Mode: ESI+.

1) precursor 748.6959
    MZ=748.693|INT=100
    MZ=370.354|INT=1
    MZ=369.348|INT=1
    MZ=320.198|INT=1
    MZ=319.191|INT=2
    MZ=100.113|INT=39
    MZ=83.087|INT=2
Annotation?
Ion formula probably C51H90NO2+. Observed at 10.7 min.

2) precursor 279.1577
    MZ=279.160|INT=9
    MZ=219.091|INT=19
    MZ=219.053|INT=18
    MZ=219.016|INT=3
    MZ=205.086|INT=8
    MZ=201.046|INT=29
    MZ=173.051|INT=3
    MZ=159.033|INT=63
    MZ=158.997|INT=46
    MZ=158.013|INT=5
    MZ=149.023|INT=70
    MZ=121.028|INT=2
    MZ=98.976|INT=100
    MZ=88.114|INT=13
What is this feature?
Likely calcium adduct ion: CaC10H27N2O4+. Observed at 11.1 min.

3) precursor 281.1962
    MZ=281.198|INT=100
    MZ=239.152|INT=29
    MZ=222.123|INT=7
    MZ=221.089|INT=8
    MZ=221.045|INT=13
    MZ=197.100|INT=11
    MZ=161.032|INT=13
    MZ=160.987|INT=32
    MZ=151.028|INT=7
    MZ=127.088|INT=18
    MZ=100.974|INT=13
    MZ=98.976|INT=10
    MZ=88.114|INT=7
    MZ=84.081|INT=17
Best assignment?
Precursor loses C3H9N to 222.123. Low-mass fragments fit 84.081 C5H10N+. Possible markers: 84.081 (lysine or pipecolate immonium). No confident formula. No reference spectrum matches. Observed at 12.3 min.

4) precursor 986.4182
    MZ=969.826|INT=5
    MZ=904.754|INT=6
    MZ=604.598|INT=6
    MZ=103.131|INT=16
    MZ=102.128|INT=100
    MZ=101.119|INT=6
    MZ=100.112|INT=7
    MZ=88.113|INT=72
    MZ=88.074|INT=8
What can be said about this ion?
Low-mass fragments fit 102.128 C6H16N+, 100.112 C6H14N+. No confident formula. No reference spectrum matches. Observed at 10.4 min.

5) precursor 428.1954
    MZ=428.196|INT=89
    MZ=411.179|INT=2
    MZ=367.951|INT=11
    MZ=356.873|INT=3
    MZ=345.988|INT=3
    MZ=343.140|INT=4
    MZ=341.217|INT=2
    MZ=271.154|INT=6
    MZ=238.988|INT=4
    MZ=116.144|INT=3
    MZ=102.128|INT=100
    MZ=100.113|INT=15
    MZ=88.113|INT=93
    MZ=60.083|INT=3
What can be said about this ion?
Low-mass fragments fit 102.128 C6H16N+, 100.113 C6H14N+. No confident formula. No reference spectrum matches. Observed at 12.6 min.

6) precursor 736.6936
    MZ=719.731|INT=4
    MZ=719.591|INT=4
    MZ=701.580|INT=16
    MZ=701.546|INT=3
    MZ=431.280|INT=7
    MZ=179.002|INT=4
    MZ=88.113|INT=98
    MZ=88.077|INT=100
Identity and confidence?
Composition C50H90NO2+; not identified further. A better scan would help confirm this. Observed at 10.7 min.

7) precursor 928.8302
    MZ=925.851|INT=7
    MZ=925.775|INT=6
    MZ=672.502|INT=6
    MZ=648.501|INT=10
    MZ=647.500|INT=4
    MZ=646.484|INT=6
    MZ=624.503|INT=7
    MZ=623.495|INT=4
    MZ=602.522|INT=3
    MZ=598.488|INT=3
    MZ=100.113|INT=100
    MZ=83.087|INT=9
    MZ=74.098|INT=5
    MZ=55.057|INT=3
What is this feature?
Ion formula probably C59H110NO6+. A better scan would help confirm this. Observed at 10.1 min.

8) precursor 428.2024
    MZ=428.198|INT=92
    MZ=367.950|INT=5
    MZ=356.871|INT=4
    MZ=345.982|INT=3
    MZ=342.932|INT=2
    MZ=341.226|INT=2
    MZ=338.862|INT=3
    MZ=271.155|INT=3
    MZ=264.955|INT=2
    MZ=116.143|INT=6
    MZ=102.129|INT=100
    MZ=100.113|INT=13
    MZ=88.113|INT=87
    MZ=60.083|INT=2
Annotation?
Low-mass fragments fit 116.143 C7H18N+, 102.129 C6H16N+, 100.113 C6H14N+. No confident formula. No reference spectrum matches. Observed at 12.1 min.

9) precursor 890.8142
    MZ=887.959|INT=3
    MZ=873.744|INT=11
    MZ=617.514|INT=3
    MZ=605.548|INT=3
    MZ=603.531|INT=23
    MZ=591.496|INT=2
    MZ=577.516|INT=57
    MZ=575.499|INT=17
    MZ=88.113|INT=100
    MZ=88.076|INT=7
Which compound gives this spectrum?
Composition C56H108NO6+; not identified further. A better scan would help confirm this. Observed at 10.1 min.
Fragment ions: m/z 577.516 C37H69O4+

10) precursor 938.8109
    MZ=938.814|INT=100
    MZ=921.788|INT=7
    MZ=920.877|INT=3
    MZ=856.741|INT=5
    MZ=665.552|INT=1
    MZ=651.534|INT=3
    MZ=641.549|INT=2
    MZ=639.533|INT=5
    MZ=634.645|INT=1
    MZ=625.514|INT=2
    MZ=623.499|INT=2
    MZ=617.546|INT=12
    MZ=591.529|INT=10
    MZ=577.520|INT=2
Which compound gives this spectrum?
Composition C60H108NO6+; not identified further. Observed at 10.5 min.

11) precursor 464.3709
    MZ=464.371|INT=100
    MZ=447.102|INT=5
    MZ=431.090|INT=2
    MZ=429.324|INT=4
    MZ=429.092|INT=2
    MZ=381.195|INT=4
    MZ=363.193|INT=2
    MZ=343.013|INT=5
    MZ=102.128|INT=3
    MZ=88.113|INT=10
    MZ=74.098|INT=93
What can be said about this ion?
Composition C28H50NO4+; not identified further. A better scan would help confirm this. Observed at 11.2 min.

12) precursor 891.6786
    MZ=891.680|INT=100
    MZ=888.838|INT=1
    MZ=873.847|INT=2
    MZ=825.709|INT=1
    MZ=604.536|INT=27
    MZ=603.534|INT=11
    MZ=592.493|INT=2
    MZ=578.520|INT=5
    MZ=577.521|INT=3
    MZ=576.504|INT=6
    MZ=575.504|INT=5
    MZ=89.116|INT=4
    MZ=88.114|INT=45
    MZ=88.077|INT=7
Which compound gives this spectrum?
Ion formula probably C55H96KO6+. Likely class: Glycerolipids. This ion alone may not settle the call. Observed at 10.0 min.
Fragment ions: m/z 891.680 C55H96KO6+ precursor; m/z 604.536 C41H73K+•; m/z 603.534 C39H71O4+; m/z 578.520 C39H71K+•; m/z 577.521 C37H69O4+; m/z 576.504 C39H69K+•; m/z 575.504 C37H67O4+

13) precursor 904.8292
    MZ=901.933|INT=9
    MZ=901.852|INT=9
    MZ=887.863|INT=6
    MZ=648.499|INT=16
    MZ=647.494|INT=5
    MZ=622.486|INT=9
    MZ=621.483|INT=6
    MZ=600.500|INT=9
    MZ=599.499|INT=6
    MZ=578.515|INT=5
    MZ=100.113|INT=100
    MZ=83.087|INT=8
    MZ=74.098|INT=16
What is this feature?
Composition C57H110NO6+; not identified further. A better scan would help confirm this. Observed at 10.3 min.

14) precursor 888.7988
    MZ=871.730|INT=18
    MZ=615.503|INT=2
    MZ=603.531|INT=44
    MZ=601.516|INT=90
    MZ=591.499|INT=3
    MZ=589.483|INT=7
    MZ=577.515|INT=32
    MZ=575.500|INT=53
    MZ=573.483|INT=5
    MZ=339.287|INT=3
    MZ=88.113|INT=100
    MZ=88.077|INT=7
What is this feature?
Ion formula probably C56H106NO6+. A better scan would help confirm this. Observed at 9.9 min.

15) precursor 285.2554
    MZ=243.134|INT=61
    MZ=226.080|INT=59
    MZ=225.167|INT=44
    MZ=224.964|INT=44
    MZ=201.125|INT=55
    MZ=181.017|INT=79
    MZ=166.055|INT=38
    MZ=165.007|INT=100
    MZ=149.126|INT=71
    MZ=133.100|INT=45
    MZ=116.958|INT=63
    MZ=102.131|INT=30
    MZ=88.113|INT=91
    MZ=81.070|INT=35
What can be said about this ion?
Low-mass fragments fit 81.070 C6H9+. No confident formula. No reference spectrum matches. Observed at 10.7 min.

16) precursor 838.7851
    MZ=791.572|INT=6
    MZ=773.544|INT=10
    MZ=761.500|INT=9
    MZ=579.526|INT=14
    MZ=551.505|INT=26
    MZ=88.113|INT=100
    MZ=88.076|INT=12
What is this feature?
Composition C52H104NO6+; not identified further. A better scan would help confirm this. Observed at 10.0 min.

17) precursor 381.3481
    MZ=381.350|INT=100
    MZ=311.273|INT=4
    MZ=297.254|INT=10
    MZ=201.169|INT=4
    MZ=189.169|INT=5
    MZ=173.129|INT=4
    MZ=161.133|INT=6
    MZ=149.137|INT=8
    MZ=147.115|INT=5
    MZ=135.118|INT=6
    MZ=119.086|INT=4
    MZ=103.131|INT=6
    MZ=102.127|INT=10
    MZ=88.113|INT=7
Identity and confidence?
Low-mass fragments fit 161.133 C12H17+, 119.086 C9H11+, 102.127 C6H16N+, 88.113 C5H14N+. No confident formula. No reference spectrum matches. Observed at 10.8 min.

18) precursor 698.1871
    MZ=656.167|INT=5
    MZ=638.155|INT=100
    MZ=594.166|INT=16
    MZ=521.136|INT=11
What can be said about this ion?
Candidate ion formulas, none certain: C25H36N3O20+ (score 0.17, explains 100%). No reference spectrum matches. Observed at 12.2 min.

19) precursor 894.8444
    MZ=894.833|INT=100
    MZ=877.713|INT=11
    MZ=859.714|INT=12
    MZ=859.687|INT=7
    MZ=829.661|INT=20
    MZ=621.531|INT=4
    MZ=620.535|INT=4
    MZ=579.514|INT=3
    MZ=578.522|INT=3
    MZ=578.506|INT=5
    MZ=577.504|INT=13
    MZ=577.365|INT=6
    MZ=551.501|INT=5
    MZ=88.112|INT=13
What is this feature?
Ion formula probably C56H112NO6+. Observed at 10.6 min.

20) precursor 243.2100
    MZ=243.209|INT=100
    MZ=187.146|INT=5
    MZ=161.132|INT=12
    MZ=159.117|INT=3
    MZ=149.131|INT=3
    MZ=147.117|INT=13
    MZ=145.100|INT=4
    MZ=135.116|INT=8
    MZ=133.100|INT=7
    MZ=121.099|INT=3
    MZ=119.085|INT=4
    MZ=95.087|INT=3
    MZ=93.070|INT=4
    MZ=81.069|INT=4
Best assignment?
Low-mass fragments fit 161.132 C12H17+, 159.117 C12H15+, 147.117 C11H15+, 133.100 C10H13+, 119.085 C9H11+, 93.070 C7H9+, 81.069 C6H9+. No confident formula. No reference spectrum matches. Observed at 10.9 min.

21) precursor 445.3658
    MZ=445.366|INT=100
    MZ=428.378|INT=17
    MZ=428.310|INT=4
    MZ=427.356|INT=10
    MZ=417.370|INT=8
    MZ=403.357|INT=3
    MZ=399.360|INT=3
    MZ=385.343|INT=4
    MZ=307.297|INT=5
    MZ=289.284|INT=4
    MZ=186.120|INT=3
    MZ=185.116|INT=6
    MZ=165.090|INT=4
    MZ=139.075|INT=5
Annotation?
Precursor loses H2O to 427.356, C2H2O to 403.357, CH2O2 to 399.360. No confident formula. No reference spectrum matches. Observed at 12.4 min.

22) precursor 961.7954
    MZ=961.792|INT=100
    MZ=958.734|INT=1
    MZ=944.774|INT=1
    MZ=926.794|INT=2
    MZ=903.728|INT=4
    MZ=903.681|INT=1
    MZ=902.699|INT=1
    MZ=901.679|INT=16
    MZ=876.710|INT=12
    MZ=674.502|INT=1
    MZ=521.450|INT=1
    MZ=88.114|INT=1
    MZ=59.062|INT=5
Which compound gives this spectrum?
Ion formula probably C61H105N2O6+. This ion alone may not settle the call. Observed at 10.0 min.

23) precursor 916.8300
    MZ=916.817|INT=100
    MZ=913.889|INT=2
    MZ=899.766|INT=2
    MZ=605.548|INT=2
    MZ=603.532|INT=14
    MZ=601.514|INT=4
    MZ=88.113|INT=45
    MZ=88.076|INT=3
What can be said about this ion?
Composition C58H110NO6+; not identified further. Likely class: Glycerolipids. A better scan would help confirm this. Observed at 10.1 min.
Fragment ions: m/z 605.548 C39H73O4+; m/z 603.532 C39H71O4+

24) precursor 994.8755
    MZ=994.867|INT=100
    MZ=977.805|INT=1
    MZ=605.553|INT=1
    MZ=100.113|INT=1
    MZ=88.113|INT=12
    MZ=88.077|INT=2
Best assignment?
Low-mass fragments fit 100.113 C6H14N+, 88.077 C4H10NO+. No confident formula. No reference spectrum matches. Observed at 10.4 min.

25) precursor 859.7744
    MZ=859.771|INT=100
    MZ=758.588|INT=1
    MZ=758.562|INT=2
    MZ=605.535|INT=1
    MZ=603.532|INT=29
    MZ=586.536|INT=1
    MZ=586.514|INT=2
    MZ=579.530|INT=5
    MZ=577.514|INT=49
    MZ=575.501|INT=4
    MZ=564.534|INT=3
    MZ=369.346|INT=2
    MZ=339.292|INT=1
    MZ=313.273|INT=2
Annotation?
Ion formula probably C55H103O6+. A better scan would help confirm this. Observed at 10.6 min.

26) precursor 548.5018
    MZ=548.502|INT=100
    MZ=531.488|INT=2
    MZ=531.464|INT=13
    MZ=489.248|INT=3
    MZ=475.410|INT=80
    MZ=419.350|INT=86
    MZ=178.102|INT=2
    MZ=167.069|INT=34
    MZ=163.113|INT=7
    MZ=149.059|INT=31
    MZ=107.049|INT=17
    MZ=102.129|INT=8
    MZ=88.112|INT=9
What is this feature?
Ion formula probably C35H66NO3+. This spectrum alone may not be enough to confirm it. Observed at 11.1 min.

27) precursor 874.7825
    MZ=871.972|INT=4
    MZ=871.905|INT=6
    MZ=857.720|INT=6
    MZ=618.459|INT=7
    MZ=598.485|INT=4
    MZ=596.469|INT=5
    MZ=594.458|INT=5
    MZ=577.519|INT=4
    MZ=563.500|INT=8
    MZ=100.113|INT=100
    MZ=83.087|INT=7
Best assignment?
Ion formula probably C55H104NO6+. A better scan would help confirm this. Observed at 9.8 min.

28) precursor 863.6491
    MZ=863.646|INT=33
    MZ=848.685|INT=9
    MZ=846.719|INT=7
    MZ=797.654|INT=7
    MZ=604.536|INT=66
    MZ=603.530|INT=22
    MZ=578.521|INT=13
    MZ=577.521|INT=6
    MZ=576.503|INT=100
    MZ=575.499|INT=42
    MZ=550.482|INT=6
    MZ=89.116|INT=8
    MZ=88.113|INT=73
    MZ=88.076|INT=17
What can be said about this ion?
Ion formula probably C53H92KO6+. Observed at 9.8 min.
Fragment ions: m/z 863.646 C53H92KO6+ precursor; m/z 604.536 C41H73K+•; m/z 603.530 C41H72K+; m/z 578.521 C39H71K+•; m/z 577.521 C37H69O4+; m/z 576.503 C39H69K+•

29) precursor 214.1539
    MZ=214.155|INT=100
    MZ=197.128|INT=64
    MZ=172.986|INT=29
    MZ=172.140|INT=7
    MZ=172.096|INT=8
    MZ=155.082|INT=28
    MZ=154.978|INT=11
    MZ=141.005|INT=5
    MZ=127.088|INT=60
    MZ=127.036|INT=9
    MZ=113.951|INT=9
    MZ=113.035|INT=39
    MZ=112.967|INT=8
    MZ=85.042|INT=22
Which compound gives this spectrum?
Likely formula C10H19N3O2 ([M+H]+, ion C10H20N3O2+). Observed at 11.3 min.

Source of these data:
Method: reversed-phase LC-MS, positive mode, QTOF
Run type: pooled QC
Project: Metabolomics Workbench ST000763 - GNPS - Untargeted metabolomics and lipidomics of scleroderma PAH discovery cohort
